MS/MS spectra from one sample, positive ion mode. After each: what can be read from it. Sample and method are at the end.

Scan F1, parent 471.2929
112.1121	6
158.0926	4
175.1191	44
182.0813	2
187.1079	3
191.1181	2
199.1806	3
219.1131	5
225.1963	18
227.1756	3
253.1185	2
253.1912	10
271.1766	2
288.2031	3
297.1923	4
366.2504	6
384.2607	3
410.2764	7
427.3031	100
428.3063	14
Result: Neutral losses: CO2 to 427.3031. Low-mass fragments fit 112.1121 C7H14N+. RT 136 s.

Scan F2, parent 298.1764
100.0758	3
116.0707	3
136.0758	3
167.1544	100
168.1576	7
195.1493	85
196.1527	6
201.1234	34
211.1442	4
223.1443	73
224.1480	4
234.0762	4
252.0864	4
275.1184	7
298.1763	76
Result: Best ion formula, uncertain: C14H24N3O4+. RT 89 s.
Fragment ions: 167.1544 C10H19N2+; 195.1493 C11H19N2O+; 201.1234 C9H17N2O3+ loss of C5H7NO; 223.1443 C12H19N2O2+ loss of C2H5NO2; 298.1763 C14H24N3O4+ (precursor)

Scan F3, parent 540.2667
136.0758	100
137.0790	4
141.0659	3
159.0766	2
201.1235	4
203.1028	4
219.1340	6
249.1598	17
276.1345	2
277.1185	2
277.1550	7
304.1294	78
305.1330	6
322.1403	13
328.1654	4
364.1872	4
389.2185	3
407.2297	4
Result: Best ion formula, uncertain: C24H38N5O9+. RT 115 s.
Fragment ions: 136.0758 C8H10NO+; 203.1028 C8H15N2O4+; 219.1340 C9H19N2O4+; 249.1598 C14H21N2O2+; 277.1550 C15H21N2O3+; 304.1294 C15H18N3O4+; 322.1403 C15H20N3O5+; 328.1654 C18H22N3O3+; 364.1872 C18H26N3O5+

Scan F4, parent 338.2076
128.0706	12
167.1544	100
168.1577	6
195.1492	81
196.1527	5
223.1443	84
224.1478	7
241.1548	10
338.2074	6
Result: Ion C17H28N3O4+, likely [M+H]+ of C17H27N3O4; structure open. Likely class: Carboxylic acids and derivatives. RT 148 s.
Fragment ions: 128.0706 C6H10NO2+; 167.1544 C10H19N2+; 195.1492 C11H19N2O+; 223.1443 C12H19N2O2+; 241.1548 C12H21N2O3+ loss of C5H7NO; 338.2074 C17H28N3O4+ (precursor)

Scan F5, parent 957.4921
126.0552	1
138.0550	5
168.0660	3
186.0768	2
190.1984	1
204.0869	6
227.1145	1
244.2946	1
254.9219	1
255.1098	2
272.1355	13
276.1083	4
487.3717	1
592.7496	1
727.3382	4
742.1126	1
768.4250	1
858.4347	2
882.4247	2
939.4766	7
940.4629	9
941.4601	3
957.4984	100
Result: Low-mass fragments fit 168.0660 C8H10NO3+, 138.0550 C7H8NO2+, 126.0552 C6H8NO2+. RT 134 s.

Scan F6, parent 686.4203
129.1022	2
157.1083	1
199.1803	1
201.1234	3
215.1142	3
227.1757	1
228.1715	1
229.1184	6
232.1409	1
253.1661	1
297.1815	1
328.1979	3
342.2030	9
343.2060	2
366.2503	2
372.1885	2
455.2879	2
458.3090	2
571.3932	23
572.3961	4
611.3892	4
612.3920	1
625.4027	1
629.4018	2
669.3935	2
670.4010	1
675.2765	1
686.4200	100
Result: Best ion formula, uncertain: C30H56N9O9+. This ion alone may not settle the call. RT 159 s.
Fragment ions: 129.1022 C6H13N2O+; 157.1083 C6H13N4O+; 199.1803 C11H23N2O+; 201.1234 C9H17N2O3+; 215.1142 C8H15N4O3+; 227.1757 C12H23N2O2+; 228.1715 C11H22N3O2+; 229.1184 C10H17N2O4+; 232.1409 C8H18N5O3+; 253.1661 C12H21N4O2+; 455.2879 C22H39N4O6+; 571.3932 C26H51N8O6+; 611.3892 C28H51N8O7+ loss of C2H5NO2; 625.4027 C29H53N8O7+ loss of CH3NO2; 669.3935 C30H53N8O9+ loss of NH3; 686.4200 C30H56N9O9+ (precursor)

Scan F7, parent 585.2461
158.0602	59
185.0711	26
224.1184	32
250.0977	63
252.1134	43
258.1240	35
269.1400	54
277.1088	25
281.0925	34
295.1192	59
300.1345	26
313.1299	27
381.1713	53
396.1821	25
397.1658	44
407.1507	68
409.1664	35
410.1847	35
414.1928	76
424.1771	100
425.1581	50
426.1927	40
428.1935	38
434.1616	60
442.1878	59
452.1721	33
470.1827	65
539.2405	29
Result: Ion C31H33N6O6+, likely [M+H]+ of C31H32N6O6; structure open. RT 140 s.
Fragment ions: 158.0602 C10H8NO+; 185.0711 C11H9N2O+; 224.1184 C14H14N3+; 250.0977 C15H12N3O+; 252.1134 C15H14N3O+; 258.1240 C14H16N3O2+; 269.1400 C15H17N4O+; 277.1088 C16H13N4O+; 281.0925 C16H13N2O3+; 295.1192 C16H15N4O2+; 300.1345 C16H18N3O3+; 313.1299 C16H17N4O3+; 425.1581 C20H21N6O5+; 428.1935 C21H26N5O5+; 442.1878 C25H24N5O3+; 452.1721 C26H22N5O3+; 470.1827 C26H24N5O4+; 539.2405 C30H31N6O4+ loss of CH2O2

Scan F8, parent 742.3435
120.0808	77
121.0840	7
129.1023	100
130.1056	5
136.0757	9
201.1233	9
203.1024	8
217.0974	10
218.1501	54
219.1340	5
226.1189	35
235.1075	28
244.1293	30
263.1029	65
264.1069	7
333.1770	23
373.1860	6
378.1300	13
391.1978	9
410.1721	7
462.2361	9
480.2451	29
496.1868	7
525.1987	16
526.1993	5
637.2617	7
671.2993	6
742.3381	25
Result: Low-mass fragments fit 136.0757 C8H10NO+, 129.1023 C6H13N2O+, 120.0808 C8H10N+. RT 154 s.

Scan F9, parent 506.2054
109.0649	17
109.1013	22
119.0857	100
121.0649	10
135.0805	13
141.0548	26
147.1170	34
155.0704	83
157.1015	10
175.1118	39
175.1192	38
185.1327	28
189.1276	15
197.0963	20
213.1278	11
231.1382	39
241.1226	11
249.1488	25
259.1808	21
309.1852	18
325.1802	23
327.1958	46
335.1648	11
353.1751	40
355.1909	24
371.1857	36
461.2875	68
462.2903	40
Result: Low-mass fragments fit 157.1015 C12H13+, 155.0704 C8H11O3+, 147.1170 C11H15+, 141.0548 C7H9O3+, 135.0805 C9H11O+, 121.0649 C8H9O+, 119.0857 C9H11+, 109.1013 C8H13+, 109.0649 C7H9O+. RT 165 s.

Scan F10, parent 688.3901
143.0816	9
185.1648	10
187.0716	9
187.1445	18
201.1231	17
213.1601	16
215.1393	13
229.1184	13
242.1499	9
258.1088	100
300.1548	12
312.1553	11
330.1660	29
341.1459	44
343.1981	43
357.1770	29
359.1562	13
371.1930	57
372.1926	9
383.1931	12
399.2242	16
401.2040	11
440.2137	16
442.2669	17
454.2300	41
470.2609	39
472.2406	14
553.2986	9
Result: Low-mass fragments fit 143.0816 C6H11N2O2+. RT 159 s.

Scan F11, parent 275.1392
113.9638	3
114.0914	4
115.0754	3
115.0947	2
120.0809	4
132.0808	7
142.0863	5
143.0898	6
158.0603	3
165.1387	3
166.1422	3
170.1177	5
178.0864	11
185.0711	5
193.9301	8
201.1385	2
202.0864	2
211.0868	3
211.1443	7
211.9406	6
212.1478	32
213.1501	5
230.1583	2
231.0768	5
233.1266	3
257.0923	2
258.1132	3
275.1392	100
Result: Ion C15H19N2O3+, likely [M+H]+ of C15H18N2O3; structure open. RT 135 s.

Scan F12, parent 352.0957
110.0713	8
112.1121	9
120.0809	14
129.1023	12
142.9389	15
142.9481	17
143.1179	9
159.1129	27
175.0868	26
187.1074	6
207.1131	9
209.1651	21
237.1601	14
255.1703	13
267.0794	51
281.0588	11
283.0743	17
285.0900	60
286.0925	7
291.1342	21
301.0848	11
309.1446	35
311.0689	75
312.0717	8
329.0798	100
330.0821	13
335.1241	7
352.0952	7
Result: Low-mass fragments fit 143.1179 C7H15N2O+, 129.1023 C6H13N2O+, 120.0809 C8H10N+, 112.1121 C7H14N+, 110.0713 C5H8N3+. RT 147 s.

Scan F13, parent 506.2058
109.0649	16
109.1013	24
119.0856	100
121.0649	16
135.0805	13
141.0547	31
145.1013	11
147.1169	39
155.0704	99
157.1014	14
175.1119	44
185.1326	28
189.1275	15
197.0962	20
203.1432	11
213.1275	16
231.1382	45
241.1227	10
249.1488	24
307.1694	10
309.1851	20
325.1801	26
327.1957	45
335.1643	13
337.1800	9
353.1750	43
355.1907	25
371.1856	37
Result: Low-mass fragments fit 157.1014 C12H13+, 155.0704 C8H11O3+, 147.1169 C11H15+, 145.1013 C11H13+, 141.0547 C7H9O3+, 135.0805 C9H11O+, 121.0649 C8H9O+, 119.0856 C9H11+, 109.1013 C8H13+, 109.0649 C7H9O+. RT 160 s.

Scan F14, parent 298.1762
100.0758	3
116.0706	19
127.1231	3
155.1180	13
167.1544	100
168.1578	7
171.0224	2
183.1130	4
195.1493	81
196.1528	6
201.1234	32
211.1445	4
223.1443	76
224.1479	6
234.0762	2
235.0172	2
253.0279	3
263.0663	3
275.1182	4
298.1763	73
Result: Best ion formula, uncertain: C14H24N3O4+. RT 94 s.
Fragment ions: 116.0706 C5H10NO2+; 155.1180 C8H15N2O+; 167.1544 C10H19N2+; 195.1493 C11H19N2O+; 201.1234 C9H17N2O3+ loss of C5H7NO; 211.1445 C11H19N2O2+ loss of C3H5NO2; 223.1443 C12H19N2O2+ loss of C2H5NO2; 298.1763 C14H24N3O4+ (precursor)

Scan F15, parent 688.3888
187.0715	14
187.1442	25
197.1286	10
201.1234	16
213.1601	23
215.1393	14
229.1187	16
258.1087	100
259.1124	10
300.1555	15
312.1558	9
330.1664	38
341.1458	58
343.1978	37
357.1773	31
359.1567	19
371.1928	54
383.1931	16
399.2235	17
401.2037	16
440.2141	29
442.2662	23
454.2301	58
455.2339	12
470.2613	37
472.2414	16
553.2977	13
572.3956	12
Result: Unassigned. RT 160 s.

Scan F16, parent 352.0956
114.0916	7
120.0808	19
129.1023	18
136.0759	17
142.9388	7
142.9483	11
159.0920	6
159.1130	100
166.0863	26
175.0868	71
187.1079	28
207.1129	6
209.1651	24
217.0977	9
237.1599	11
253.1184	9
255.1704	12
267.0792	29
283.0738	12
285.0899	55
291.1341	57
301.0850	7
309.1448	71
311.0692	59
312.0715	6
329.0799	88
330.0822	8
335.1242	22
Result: Low-mass fragments fit 159.0920 C10H11N2+, 136.0759 C8H10NO+, 129.1023 C6H13N2O+, 120.0808 C8H10N+, 114.0916 C6H12NO+. RT 142 s.

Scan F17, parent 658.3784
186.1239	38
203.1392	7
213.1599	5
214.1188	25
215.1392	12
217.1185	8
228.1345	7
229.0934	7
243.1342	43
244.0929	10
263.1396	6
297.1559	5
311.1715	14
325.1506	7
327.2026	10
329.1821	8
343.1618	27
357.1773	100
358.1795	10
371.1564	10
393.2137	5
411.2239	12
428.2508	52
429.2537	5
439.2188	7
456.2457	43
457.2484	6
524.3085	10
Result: Best ion formula, uncertain: C29H52N7O10+. RT 149 s.
Fragment ions: 186.1239 C8H16N3O2+; 203.1392 C9H19N2O3+; 213.1599 C11H21N2O2+; 214.1188 C9H16N3O3+; 215.1392 C10H19N2O3+; 217.1185 C9H17N2O4+; 228.1345 C10H18N3O3+; 229.0934 C8H13N4O4+; 243.1342 C11H19N2O4+; 244.0929 C9H14N3O5+; 263.1396 C14H19N2O3+; 297.1559 C13H21N4O4+; 343.1618 C14H23N4O6+; 371.1564 C15H23N4O7+; 439.2188 C20H31N4O7+; 456.2457 C20H34N5O7+; 524.3085 C25H42N5O7+

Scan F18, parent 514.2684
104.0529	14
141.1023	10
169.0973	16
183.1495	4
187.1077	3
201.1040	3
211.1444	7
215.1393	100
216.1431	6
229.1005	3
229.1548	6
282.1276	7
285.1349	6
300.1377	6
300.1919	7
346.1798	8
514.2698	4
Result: Low-mass fragments fit 169.0973 C8H13N2O2+, 141.1023 C7H13N2O+. RT 139 s.

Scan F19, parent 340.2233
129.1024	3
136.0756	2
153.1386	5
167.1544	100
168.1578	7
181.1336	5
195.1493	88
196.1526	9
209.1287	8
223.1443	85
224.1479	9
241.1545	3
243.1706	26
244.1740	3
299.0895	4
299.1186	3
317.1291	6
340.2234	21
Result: Best ion formula, uncertain: C17H30N3O4+. RT 136 s.
Fragment ions: 153.1386 C9H17N2+; 167.1544 C10H19N2+; 181.1336 C10H17N2O+; 195.1493 C11H19N2O+; 209.1287 C11H17N2O2+; 223.1443 C12H19N2O2+; 243.1706 C12H23N2O3+ loss of C5H7NO; 340.2234 C17H30N3O4+ (precursor)

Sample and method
Organism or sample type: Mitsuaria sp. BK045
Instrument: Q Exactive
Study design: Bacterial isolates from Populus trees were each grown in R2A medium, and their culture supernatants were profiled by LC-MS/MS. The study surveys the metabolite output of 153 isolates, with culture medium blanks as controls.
Run details: material: culture supernatant; strain: Mitsuaria sp. BK045; extract: methanol-water (1:1); medium: R2A; method: C18 reverse phase, positive mode, Q Exactive
Dataset: Populus trees 153 microbial isolates
Tags: Populus tree, Plant-microbiome
